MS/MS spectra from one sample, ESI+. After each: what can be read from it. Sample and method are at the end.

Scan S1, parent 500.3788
[99.080 = 6 = C6H11O+; 101.096 = 4 = C6H13O+; 115.075 = 17 = C6H11O2+; 117.091 = 100 = C6H13O2+; 175.133 = 45 = C9H19O3+; 201.091 = 3; 233.175 = 17 = C12H25O4+; 291.216 = 7; 447.347 = 5; 483.351 = 6 = C24H51O9+ (NH3 lost)]
Annotation: Likely PPG (8), CC(O)COC(C)COC(C)COC(C)COC(C)COC(C)COC(C)COC(C)CO (C24H50O9, [M+NH4]+). Class: Organooxygen compounds. Elutes at 223 s.
Chance of each structure for C24H50O9 [M+NH4]+: 0.77 PPG (8), CC(O)COC(C)COC(C)COC(C)COC(C)COC(C)COC(C)COC(C)CO; 0.05 OCCCOCCCOCCCOCCCOCCCOCCCOCCCOCCCO; 0.04 CC(O)COC(C)COC(C)COC(C)COCC(C)OCC(C)OCC(C)OCC(C)O; 0.14 none of these

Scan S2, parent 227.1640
[79.054 = 12 = C6H7+; 81.070 = 53 = C6H9+; 83.086 = 11 = C6H11+; 85.065 = 18 = C5H9O+; 86.060 = 11; 90.977 = 92; 91.054 = 12 = C7H7+; 93.070 = 21 = C7H9+; 95.085 = 81 = C7H11+; 97.065 = 12 = C6H9O+; 105.070 = 10 = C8H9+; 107.086 = 36 = C8H11+; 109.065 = 10 = C7H9O+; 109.101 = 11 = C8H13+; 111.081 = 16 = C7H11O+; 121.101 = 20 = C9H13+; 125.096 = 15 = C8H13O+; 131.085 = 27 = C10H11+ (C3H12O3 lost); 133.101 = 66 = C10H13+ (C3H10O3 lost); 135.117 = 12 = C10H15+ (C3H8O3 lost); 147.117 = 15 = C11H15+ (C2H8O3 lost); 149.132 = 44 = C11H17+ (C2H6O3 lost); 163.002 = 18; 163.148 = 46 = C12H19+ (CH2O2 + H2O lost); 173.133 = 80 = C13H17+ (3 H2O lost); 191.143 = 61 = C13H19O+ (2 H2O lost); 209.154 = 100 = C13H21O2+ (H2O lost); 227.165 = 12 = precursor]
Annotation: Likely formula C13H22O3 ([M+H]+, ion C13H23O3+). Elutes at 223 s.
Chance of each structure for C13H22O3 [M+H]+: 0.21 tridecane-2,7,12-trione, CC(=O)CCCCC(=O)CCCCC(C)=O; 0.79 none of these

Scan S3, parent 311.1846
[81.070 = 11 = C6H9+; 93.070 = 10 = C7H9+; 95.086 = 16 = C7H11+; 99.081 = 14 = C6H11O+; 107.086 = 9 = C8H11+; 109.101 = 12 = C8H13+; 111.080 = 9 = C7H11O+; 121.101 = 12 = C9H13+; 123.081 = 7 = C8H11O+; 125.023 = 16 = C6H5O3+; 125.096 = 16 = C8H13O+; 133.101 = 4 = C10H13+; 135.117 = 7 = C10H15+; 143.034 = 4 = C6H7O4+; 147.117 = 4 = C11H15+; 153.091 = 11 = C9H13O2+; 173.132 = 4 = C13H17+; 181.086 = 22 = C10H13O3+; 199.096 = 25 = C10H15O4+; 219.091 = 20; 237.101 = 19; 237.148 = 30 = C14H21O3+ (C3H6O2 lost); 247.086 = 7; 255.122 = 43 = C13H19O5+ (C4H8 lost); 265.096 = 9; 275.201 = 34; 293.211 = 35; 311.183 = 100 = precursor]
Annotation: Best ion formula, uncertain: C17H27O5+. This spectrum alone may not be enough to confirm it. Elutes at 224 s.

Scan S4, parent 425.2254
[90.977 = 2; 113.060 = 13 = C6H9O2+; 220.934 = 2; 277.153 = 1 = C13H22N2NaO3+; 337.211 = 4 = C16H30N2NaO4+ (C3H4O3 lost); 339.189 = 33 = C15H28N2NaO5+ (C4H6O2 lost); 381.236 = 2 = C18H34N2NaO5+ (CO2 lost); 425.226 = 100 = precursor]
Annotation: Likely formula C19H34N2O7 ([M+Na]+, ion C19H34N2NaO7+). Elutes at 225 s.
Chance of each structure for C19H34N2O7 [M+Na]+: 0.11 C=C(C)C(=O)OCCOC(=O)NCC(C)(C)CC(C)CCNC(=O)OCCO; 0.09 C=C(C)C(=O)OCCOC(=O)NCCC(C)CC(C)(C)CNC(=O)OCCO; 0.07 C=C(C)C(=O)OCCOC(=O)NCC(C)CC(C)(C)CCNC(=O)OCCO (in silico); 0.06 C=C(C)C(=O)OCCOC(=O)NCCC(C)(C)CC(C)CNC(=O)OCCO (in silico); 0.67 none of these

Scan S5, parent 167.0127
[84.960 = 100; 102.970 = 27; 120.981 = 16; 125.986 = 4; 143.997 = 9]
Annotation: Reads as inorganic or metal-containing ion. Elutes at 226 s.

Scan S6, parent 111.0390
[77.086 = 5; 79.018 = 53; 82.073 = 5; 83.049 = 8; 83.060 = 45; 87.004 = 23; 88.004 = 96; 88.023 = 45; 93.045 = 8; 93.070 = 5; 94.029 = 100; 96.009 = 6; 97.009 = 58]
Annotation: No formula scored well. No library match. Elutes at 228 s.

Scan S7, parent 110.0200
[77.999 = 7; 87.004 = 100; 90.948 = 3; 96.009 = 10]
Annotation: Reads as magnesium adduct ion (MgC2H4N3O+). Elutes at 229 s.

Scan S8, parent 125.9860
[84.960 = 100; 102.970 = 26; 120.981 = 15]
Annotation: Reads as calcium adduct ion (CaC3H4NO2+). Elutes at 232 s.

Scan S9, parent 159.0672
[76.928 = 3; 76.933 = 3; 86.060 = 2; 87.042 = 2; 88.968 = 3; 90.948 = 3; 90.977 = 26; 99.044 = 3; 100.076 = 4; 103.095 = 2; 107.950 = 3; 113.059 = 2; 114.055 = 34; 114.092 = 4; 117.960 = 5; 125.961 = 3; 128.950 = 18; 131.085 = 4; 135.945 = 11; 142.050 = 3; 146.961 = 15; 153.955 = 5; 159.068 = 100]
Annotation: No formula scored well. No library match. Elutes at 232 s.

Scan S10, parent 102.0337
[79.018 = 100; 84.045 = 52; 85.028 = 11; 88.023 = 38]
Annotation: Best ion formula, uncertain: C7H4N+. This ion alone may not settle the call. Much of the strong signal is not assigned to this ion. Elutes at 233 s.

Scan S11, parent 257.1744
[81.070 = 10 = C6H9+; 83.086 = 6 = C6H11+; 93.070 = 4 = C7H9+; 95.049 = 2; 95.085 = 11 = C7H11+; 97.065 = 2; 97.101 = 4 = C7H13+; 105.034 = 100 = C7H5O+; 106.037 = 79; 107.085 = 2; 109.101 = 8 = C8H13+; 119.086 = 6 = C9H11+; 120.987 = 4; 121.101 = 4 = C9H13+; 133.101 = 2; 137.096 = 2; 175.148 = 11 = C13H19+ (CH6O4 lost); 185.133 = 2; 193.159 = 5 = C13H21O+ (CH2O2 + H2O lost); 203.179 = 2; 221.154 = 5 = C14H21O2+ (2 H2O lost); 239.163 = 3; 239.201 = 2; 257.174 = 20 = precursor]
Annotation: Tentatively the lipid FA 14:2;O2 (C14H24O4, [M+H]+). Elutes at 235 s.

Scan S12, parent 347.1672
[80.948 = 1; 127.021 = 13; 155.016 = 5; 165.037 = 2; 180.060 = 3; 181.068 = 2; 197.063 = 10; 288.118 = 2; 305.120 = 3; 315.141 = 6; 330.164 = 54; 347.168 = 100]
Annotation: Neutral losses: CH4O to 315.141. Candidate ion formulas, none certain: C20H27O3S+, score 0.40. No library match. Elutes at 238 s.

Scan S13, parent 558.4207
[97.065 = 3; 99.080 = 6 = C6H11O+; 101.096 = 5 = C6H13O+; 115.075 = 18 = C6H11O2+; 117.091 = 100 = C6H13O2+; 157.122 = 4; 175.133 = 47 = C9H19O3+; 233.175 = 17 = C12H25O4+; 251.185 = 3; 291.217 = 5 = C15H31O5+; 447.347 = 5; 541.395 = 3]
Annotation: [M+NH4]+ of C27H56O10; best candidate, uncertain: PPG (9), CC(O)COC(C)COC(C)COC(C)COC(C)COC(C)COC(C)COC(C)COC(C)CO. Elutes at 241 s.
Chance of each structure for C27H56O10 [M+NH4]+: 0.67 PPG (9), CC(O)COC(C)COC(C)COC(C)COC(C)COC(C)COC(C)COC(C)COC(C)CO; 0.33 none of these

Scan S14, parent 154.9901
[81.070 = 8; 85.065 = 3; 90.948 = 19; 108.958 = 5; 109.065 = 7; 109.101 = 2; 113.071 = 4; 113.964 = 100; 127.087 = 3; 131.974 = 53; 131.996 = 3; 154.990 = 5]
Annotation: Reads as inorganic or metal-containing ion. Elutes at 242 s.

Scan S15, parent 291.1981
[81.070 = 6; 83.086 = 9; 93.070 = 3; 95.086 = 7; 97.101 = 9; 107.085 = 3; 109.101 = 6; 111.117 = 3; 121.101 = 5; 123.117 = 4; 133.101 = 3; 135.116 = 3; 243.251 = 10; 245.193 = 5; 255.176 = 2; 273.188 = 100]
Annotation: Neutral losses: H2O to 273.188. Candidate ion formulas, none certain: C15H31O3S+, score 0.64. Top candidate: [M+H]+ of C15H30O3S. Under C15H31O3S+: fragments: 273.188 C15H29O2S+, 245.193 C14H29OS+, 121.101 C9H13+, 109.101 C8H13+, 97.101 C7H13+, 95.086 C7H11+, 83.086 C6H11+, 81.070 C6H9+. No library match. Elutes at 242 s.

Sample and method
Organism or sample type: Homo sapiens
Instrument: Q Exactive
Run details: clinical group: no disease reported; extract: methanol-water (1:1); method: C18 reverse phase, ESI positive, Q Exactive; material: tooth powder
Study: phase2 1000 teeth
